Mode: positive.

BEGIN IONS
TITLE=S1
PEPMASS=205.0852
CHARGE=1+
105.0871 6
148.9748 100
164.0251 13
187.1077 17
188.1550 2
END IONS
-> Best ion formula, uncertain: C12H13O3+. A better scan would help confirm this. Some main peaks are unassigned, so the spectrum may be mixed. Retention 32.7 min.

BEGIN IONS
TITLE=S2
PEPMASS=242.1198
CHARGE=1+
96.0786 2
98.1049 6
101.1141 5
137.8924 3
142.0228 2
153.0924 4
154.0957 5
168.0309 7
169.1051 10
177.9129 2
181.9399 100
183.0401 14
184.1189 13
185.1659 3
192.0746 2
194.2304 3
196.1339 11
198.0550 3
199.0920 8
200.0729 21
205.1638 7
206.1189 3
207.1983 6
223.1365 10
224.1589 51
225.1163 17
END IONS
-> Best ion formula, uncertain: C12H20NO2S+. A better scan would help confirm this. Some main peaks are unassigned, so the spectrum may be mixed. Retention 32.7 min.

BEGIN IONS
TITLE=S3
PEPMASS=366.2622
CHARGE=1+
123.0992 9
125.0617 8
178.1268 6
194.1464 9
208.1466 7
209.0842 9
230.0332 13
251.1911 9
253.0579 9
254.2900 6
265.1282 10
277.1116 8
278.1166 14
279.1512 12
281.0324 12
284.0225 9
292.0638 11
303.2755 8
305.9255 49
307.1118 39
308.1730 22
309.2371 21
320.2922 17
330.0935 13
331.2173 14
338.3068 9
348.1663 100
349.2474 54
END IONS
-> Best ion formula, uncertain: C21H36NO4+. A better scan would help confirm this. Some main peaks are unassigned, so the spectrum may be mixed. Retention 32.7 min.

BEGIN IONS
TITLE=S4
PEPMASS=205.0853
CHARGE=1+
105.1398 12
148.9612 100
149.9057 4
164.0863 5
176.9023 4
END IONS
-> Composition C12H13O3+; not identified further. A better scan would help confirm this. Some main peaks are unassigned, so the spectrum may be mixed. Retention 33.1 min.

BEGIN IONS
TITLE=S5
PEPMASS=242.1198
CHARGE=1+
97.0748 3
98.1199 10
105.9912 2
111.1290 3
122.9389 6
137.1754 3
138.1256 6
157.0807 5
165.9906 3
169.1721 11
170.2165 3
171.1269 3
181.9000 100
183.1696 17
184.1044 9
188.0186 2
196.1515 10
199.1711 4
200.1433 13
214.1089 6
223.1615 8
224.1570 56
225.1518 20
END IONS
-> Best ion formula, uncertain: C12H20NO2S+. A better scan would help confirm this. Some main peaks are unassigned, so the spectrum may be mixed. Retention 33.1 min.

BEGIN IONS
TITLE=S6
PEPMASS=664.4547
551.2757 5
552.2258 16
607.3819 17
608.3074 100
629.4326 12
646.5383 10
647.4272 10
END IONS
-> Best ion formula, uncertain: C42H64O4P+. What was isolated is the M+1 isotope of that ion. Retention 33.3 min.

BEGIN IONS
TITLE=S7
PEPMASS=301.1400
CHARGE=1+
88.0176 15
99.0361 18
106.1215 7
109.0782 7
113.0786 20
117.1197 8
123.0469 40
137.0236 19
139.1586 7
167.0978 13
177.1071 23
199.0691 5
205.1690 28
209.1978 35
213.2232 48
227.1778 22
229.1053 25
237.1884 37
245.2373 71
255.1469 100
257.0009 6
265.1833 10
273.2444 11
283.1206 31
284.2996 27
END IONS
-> Best ion formula, uncertain: C16H22NaO4+. A better scan would help confirm this. Retention 33.3 min.

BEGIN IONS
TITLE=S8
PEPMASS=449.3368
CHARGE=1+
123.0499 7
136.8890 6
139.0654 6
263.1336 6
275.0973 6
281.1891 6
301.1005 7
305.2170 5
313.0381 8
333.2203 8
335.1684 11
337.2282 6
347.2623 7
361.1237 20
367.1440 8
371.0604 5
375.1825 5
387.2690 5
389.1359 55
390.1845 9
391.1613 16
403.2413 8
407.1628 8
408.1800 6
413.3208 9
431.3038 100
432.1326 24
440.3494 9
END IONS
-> Best ion formula, uncertain: C26H45N2O4+. A better scan would help confirm this. Retention 33.5 min.

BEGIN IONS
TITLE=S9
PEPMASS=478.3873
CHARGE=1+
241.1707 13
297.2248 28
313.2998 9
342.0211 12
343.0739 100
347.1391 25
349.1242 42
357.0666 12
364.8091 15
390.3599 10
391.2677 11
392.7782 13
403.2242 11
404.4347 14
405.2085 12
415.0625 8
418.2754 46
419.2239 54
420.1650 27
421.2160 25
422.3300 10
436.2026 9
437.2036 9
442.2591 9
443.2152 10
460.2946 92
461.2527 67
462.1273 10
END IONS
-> Best ion formula, uncertain: C29H52NO4+. Some main peaks are unassigned, so the spectrum may be mixed. Retention 33.7 min.

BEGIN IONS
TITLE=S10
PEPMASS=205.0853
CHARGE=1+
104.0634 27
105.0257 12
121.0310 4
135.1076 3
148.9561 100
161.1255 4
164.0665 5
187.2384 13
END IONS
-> Best ion formula, uncertain: C12H13O3+. A better scan would help confirm this. Some main peaks are unassigned, so the spectrum may be mixed. Retention 33.8 min.

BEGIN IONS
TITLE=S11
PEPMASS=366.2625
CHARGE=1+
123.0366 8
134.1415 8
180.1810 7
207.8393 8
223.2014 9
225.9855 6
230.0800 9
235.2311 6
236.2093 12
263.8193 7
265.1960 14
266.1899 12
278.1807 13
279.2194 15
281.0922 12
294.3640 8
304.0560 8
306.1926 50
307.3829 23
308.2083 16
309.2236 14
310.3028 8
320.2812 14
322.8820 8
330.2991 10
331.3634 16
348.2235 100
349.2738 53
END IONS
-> Best ion formula, uncertain: C21H36NO4+. Some main peaks are unassigned, so the spectrum may be mixed. Retention 33.9 min.

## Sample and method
Organism: Homo sapiens
Acquired on: LTQ Velos ETD
Study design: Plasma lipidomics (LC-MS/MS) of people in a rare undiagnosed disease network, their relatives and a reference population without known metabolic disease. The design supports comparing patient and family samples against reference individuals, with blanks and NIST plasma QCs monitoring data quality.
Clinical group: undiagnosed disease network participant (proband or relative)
Material: blood plasma
Method: LC-MS/MS lipidomics positive mode
Study: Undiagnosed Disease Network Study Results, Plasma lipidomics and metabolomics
